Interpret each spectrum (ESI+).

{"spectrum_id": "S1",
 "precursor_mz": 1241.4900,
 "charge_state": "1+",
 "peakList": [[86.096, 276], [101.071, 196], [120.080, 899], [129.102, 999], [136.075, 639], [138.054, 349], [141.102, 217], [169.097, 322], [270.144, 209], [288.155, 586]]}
Fragments with one fitting formula: 169.097 C8H13N2O2+, 141.102 C7H13N2O+, 138.054 C7H8NO2+, 136.075 C8H10NO+, 129.102 C6H13N2O+, 120.080 C8H10N+, 101.071 C4H9N2O+, 86.096 C5H12N+. The spectrum may be mixed. Elutes at 8.0 min. CE 35.

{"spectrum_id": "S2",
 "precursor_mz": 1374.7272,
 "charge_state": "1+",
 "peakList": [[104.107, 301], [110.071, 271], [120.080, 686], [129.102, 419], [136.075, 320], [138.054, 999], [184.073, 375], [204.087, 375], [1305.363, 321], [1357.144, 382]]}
Fragments with one fitting formula: 138.054 C7H8NO2+, 136.075 C8H10NO+, 129.102 C6H13N2O+, 120.080 C8H10N+, 110.071 C5H8N3+, 104.107 C5H14NO+. Elutes at 8.6 min. CE 35.

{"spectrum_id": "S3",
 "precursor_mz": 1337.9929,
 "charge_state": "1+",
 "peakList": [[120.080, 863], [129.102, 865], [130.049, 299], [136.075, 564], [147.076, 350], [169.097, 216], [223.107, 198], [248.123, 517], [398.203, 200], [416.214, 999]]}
Fragments with one fitting formula: 169.097 C8H13N2O2+, 147.076 C5H11N2O3+, 136.075 C8H10NO+, 130.049 C5H8NO3+, 129.102 C6H13N2O+, 120.080 C8H10N+. The spectrum may be mixed. Elutes at 8.1 min. CE 35.

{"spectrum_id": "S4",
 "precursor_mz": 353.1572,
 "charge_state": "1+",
 "peakList": [[69.070, 337, "C5H9+"], [95.085, 571, "C7H11+"], [97.064, 434, "C6H9O+"], [109.101, 454, "C8H13+"], [121.101, 441, "C9H13+"], [123.080, 999, "C8H11O+"], [162.127, 364], [209.078, 391, "C9H14NaO4+"], [265.140, 575, "C13H22NaO4+ (C3H4O3 lost)"], [353.156, 812, "C16H26NaO7+ precursor"]]}
Ion formula probably C16H26NaO7+. This spectrum alone may not be enough to confirm it. Estimated probability 0.79. Elutes at 12.7 min. CE 35.

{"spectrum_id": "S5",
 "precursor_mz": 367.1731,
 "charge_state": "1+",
 "peakList": [[69.070, 387, "C5H9+"], [97.064, 485, "C6H9O+"], [109.101, 621, "C8H13+"], [121.101, 501, "C9H13+"], [123.041, 831, "C5H8NaO2+"], [123.080, 933, "C8H11O+"], [137.057, 570, "C6H10NaO2+"], [176.143, 669], [237.109, 430, "C11H18NaO4+"], [367.172, 999, "C17H28NaO7+ precursor"]]}
Ion formula probably C17H28NaO7+. Another ion of the same compound would help confirm this. Estimated probability 0.69. Elutes at 12.8 min. CE 35.

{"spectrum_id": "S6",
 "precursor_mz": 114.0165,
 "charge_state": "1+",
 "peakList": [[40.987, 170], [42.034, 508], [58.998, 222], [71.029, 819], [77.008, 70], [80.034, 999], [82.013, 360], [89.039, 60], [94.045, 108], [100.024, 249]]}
Fragments with one fitting formula: 42.034 C2H4N+. Elutes at 13.0 min. CE 35.

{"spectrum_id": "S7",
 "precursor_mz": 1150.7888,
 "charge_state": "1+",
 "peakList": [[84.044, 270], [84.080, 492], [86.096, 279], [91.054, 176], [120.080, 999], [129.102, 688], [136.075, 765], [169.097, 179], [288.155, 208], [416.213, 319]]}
Fragments with one fitting formula: 169.097 C8H13N2O2+, 136.075 C8H10NO+, 129.102 C6H13N2O+, 120.080 C8H10N+, 91.054 C7H7+, 86.096 C5H12N+, 84.080 C5H10N+, 84.044 C4H6NO+. Elutes at 8.3 min. CE 35.

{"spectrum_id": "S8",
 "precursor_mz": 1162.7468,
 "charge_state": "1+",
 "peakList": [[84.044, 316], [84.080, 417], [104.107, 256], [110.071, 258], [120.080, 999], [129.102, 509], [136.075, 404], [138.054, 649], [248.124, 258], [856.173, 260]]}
Fragments with one fitting formula: 138.054 C7H8NO2+, 136.075 C8H10NO+, 129.102 C6H13N2O+, 120.080 C8H10N+, 110.071 C5H8N3+, 104.107 C5H14NO+, 84.080 C5H10N+, 84.044 C4H6NO+. Elutes at 8.8 min. CE 35.

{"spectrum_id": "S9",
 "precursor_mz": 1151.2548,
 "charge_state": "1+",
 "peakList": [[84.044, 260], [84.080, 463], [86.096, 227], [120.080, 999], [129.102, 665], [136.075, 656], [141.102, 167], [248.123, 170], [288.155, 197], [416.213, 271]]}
Fragments with one fitting formula: 141.102 C7H13N2O+, 136.075 C8H10NO+, 129.102 C6H13N2O+, 120.080 C8H10N+, 86.096 C5H12N+, 84.080 C5H10N+, 84.044 C4H6NO+. The spectrum may be mixed. Elutes at 8.2 min. CE 35.

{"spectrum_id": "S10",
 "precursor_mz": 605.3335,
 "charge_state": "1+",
 "peakList": [[89.059, 191], [180.102, 668, "C10H14NO2+"], [194.117, 999, "C11H16NO2+"], [301.154, 168, "C17H21N2O3+"], [303.169, 259, "C17H23N2O3+"], [315.170, 437], [317.185, 411, "C18H25N2O3+"], [357.179, 310, "C20H25N2O4+"], [358.189, 171], [482.264, 125, "C27H36N3O5+"]]}
Ion C34H45N4O6+, likely [M+H]+ of C34H44N4O6; structure open. Likely class: Tetrapyrroles and derivatives. Estimated probability 0.80. Elutes at 9.0 min. CE 35.

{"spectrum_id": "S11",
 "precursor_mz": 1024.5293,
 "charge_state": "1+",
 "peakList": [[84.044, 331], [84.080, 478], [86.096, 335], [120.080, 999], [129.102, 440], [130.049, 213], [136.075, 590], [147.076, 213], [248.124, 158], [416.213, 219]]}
Fragments with one fitting formula: 147.076 C5H11N2O3+, 136.075 C8H10NO+, 130.049 C5H8NO3+, 129.102 C6H13N2O+, 120.080 C8H10N+, 86.096 C5H12N+, 84.080 C5H10N+, 84.044 C4H6NO+. The spectrum may be mixed. Elutes at 8.1 min. CE 35.

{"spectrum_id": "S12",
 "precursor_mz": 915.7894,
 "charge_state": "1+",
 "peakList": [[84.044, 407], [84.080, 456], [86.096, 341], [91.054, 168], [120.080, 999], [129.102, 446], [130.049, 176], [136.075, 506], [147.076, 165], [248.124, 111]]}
Fragments with one fitting formula: 147.076 C5H11N2O3+, 136.075 C8H10NO+, 130.049 C5H8NO3+, 129.102 C6H13N2O+, 120.080 C8H10N+, 91.054 C7H7+, 86.096 C5H12N+, 84.080 C5H10N+, 84.044 C4H6NO+. The spectrum may be mixed. Elutes at 8.1 min. CE 35.

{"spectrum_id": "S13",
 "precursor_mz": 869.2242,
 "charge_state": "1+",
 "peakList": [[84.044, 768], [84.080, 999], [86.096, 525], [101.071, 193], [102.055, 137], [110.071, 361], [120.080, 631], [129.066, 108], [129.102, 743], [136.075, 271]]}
Fragments with one fitting formula: 136.075 C8H10NO+, 129.102 C6H13N2O+, 129.066 C5H9N2O2+, 120.080 C8H10N+, 110.071 C5H8N3+, 102.055 C4H8NO2+, 101.071 C4H9N2O+, 86.096 C5H12N+, 84.080 C5H10N+, 84.044 C4H6NO+. Elutes at 8.0 min. CE 35.

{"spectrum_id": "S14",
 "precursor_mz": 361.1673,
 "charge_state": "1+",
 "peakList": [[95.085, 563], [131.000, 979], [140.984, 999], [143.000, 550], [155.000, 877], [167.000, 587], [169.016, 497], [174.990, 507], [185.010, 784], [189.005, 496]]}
Fragments with one fitting formula: 95.085 C7H11+. Elutes at 10.9 min. CE 35.

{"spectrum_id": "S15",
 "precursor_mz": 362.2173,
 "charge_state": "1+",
 "peakList": [[95.085, 312, "C7H11+"], [97.064, 999, "C6H9O+"], [99.044, 681, "C5H7O2+"], [101.059, 540, "C5H9O2+"], [109.064, 349, "C7H9O+"], [111.080, 338, "C7H11O+"], [113.059, 362, "C6H9O2+"], [123.080, 521, "C8H11O+"], [169.086, 308, "C9H13O3+"], [277.104, 464]]}
Ion C17H32NO7+, likely [M+NH4]+ of C17H28O7; structure open. Estimated probability 0.84. Elutes at 12.8 min. CE 35.

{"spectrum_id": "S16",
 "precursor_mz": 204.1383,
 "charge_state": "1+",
 "peakList": [[43.018, 122, "C2H3O+"], [60.044, 45, "C2H6NO+"], [80.930, 46], [93.070, 42, "C7H9+"], [118.977, 47], [162.127, 44, "C11H16N+ (C2H2O lost)"], [174.091, 69, "C11H12NO+ (C2H6 lost)"], [188.107, 259, "C12H14NO+ (CH4 lost)"], [189.114, 212, "C12H15NO+•"], [204.138, 999, "C13H18NO+ precursor"]]}
Ion formula C13H18NO+; adduct and structure open. A better scan would help confirm this. Estimated probability 0.91. Elutes at 9.9 min. CE 35.

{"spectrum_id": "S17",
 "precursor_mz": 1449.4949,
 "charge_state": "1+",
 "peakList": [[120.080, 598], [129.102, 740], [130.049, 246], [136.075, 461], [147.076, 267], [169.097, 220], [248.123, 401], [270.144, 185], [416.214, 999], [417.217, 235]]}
Fragments with one fitting formula: 169.097 C8H13N2O2+, 147.076 C5H11N2O3+, 136.075 C8H10NO+, 130.049 C5H8NO3+, 129.102 C6H13N2O+, 120.080 C8H10N+. The spectrum may be mixed. Elutes at 8.1 min. CE 35.

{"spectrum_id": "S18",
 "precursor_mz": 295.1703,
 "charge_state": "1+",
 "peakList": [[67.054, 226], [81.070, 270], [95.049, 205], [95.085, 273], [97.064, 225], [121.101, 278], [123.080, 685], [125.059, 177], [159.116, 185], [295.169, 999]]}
Fragments with one fitting formula: 159.116 C12H15+, 125.059 C7H9O2+, 123.080 C8H11O+, 121.101 C9H13+, 97.064 C6H9O+, 95.085 C7H11+, 95.049 C6H7O+, 81.070 C6H9+, 67.054 C5H7+. Elutes at 8.6 min. CE 35.

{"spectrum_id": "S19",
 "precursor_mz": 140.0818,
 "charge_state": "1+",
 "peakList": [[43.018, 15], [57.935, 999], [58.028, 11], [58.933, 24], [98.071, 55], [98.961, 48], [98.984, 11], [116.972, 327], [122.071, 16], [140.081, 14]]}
Ion C6H10N3O+, likely [M+H]+ of C6H9N3O; structure open. Much of the strong signal is not assigned to this ion. Elutes at 11.0 min. CE 35.

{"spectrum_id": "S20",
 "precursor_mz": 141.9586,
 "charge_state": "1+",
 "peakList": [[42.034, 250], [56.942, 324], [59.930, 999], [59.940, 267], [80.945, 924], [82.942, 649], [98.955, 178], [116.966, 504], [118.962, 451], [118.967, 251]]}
Likely inorganic or metal-containing ion. Estimated probability 0.80. Elutes at 13.9 min. CE 35.

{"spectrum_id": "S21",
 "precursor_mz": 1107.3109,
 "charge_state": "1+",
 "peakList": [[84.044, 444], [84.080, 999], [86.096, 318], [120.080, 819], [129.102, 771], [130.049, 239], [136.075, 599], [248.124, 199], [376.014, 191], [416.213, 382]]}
Fragments with one fitting formula: 136.075 C8H10NO+, 130.049 C5H8NO3+, 129.102 C6H13N2O+, 120.080 C8H10N+, 86.096 C5H12N+, 84.080 C5H10N+, 84.044 C4H6NO+. The spectrum may be mixed. Elutes at 8.0 min. CE 35.

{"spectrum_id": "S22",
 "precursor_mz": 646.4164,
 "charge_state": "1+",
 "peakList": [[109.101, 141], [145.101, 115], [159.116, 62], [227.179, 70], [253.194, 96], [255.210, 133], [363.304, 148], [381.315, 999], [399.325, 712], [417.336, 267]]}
Ion C33H60NO11+, likely [M+NH4]+ of C33H56O11; structure open. Elutes at 8.4 min. CE 35.

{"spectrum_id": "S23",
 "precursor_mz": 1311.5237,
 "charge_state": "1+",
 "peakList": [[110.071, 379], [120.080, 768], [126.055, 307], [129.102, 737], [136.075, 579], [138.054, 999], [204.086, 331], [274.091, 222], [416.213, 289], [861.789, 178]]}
Fragments with one fitting formula: 138.054 C7H8NO2+, 136.075 C8H10NO+, 129.102 C6H13N2O+, 126.055 C6H8NO2+, 120.080 C8H10N+, 110.071 C5H8N3+. Elutes at 8.0 min. CE 35.

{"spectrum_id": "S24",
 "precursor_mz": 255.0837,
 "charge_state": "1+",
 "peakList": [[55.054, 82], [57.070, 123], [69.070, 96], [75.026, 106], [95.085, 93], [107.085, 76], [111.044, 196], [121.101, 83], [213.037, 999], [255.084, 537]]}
Neutral losses: C3H6 to 213.037. Formula candidates: C16H15OS+, score 0.62; C10H16NaO6+, score 0.12. Top candidate: [M+H]+ of C16H14OS. Assuming C16H15OS+: fragment formulas: 213.037 C13H9OS+, 107.085 C8H11+, 75.026 C3H7S+, 69.070 C5H9+, 57.070 C4H9+, 55.054 C4H7+. Elutes at 10.4 min. CE 35.

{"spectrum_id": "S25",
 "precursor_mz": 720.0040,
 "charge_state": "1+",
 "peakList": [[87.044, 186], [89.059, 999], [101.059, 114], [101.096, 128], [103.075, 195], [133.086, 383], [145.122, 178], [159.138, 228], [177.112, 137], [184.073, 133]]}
Fragments with one fitting formula: 159.138 C9H19O2+, 145.122 C8H17O2+, 133.086 C6H13O3+, 103.075 C5H11O2+, 101.096 C6H13O+, 101.059 C5H9O2+, 89.059 C4H9O2+, 87.044 C4H7O2+. The spectrum may be mixed. Elutes at 9.7 min. CE 35.

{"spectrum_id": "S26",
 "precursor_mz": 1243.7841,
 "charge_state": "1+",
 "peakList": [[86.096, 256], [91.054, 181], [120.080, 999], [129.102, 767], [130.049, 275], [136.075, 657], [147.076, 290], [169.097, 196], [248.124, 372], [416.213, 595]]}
Fragments with one fitting formula: 169.097 C8H13N2O2+, 147.076 C5H11N2O3+, 136.075 C8H10NO+, 130.049 C5H8NO3+, 129.102 C6H13N2O+, 120.080 C8H10N+, 91.054 C7H7+, 86.096 C5H12N+. The spectrum may be mixed. Elutes at 8.1 min. CE 35.

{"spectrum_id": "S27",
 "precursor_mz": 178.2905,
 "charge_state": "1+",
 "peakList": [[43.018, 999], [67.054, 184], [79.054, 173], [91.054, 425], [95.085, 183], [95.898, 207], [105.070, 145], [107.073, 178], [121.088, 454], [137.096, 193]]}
Not annotated. Elutes at 10.9 min. CE 35.

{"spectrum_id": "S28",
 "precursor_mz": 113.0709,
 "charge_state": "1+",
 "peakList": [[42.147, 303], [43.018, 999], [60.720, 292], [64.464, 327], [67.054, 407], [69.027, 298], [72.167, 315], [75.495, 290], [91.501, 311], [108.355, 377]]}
Ion C5H9N2O+, likely [M+H]+ of C5H8N2O; structure open. Much of the strong signal is not assigned to this ion. Elutes at 11.0 min. CE 35.

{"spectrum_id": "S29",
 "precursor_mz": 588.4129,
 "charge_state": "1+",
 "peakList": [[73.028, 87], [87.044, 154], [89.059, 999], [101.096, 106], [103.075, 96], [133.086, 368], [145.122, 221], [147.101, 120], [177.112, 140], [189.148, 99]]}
Fragments with one fitting formula: 147.101 C7H15O3+, 145.122 C8H17O2+, 133.086 C6H13O3+, 103.075 C5H11O2+, 101.096 C6H13O+, 89.059 C4H9O2+, 87.044 C4H7O2+, 73.028 C3H5O2+. Elutes at 9.3 min. CE 35.

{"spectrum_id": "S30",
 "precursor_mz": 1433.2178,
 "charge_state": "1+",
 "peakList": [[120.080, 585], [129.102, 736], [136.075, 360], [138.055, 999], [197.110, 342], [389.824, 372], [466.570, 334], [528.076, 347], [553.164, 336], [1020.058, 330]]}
Fragments with one fitting formula: 138.055 C7H8NO2+, 129.102 C6H13N2O+, 120.080 C8H10N+. Elutes at 8.5 min. CE 35.

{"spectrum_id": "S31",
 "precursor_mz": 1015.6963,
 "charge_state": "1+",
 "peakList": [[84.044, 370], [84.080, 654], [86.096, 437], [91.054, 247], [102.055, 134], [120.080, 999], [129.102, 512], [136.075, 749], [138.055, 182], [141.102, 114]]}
Fragments with one fitting formula: 141.102 C7H13N2O+, 138.055 C7H8NO2+, 136.075 C8H10NO+, 129.102 C6H13N2O+, 120.080 C8H10N+, 102.055 C4H8NO2+, 91.054 C7H7+, 86.096 C5H12N+, 84.080 C5H10N+, 84.044 C4H6NO+. The spectrum may be mixed. Elutes at 8.5 min. CE 35.

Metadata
Organism: Homo sapiens
MS platform: Thermo Orbitrap Fusion Lumos Tribrid
Material: bone marrow serum
Treatment: CD19 CAR T cell therapy
Method: reversed-phase positive
Time: day 28 after CAR T infusion
Clinical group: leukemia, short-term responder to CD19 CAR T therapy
This injection: outcome: Short term responders
Dataset: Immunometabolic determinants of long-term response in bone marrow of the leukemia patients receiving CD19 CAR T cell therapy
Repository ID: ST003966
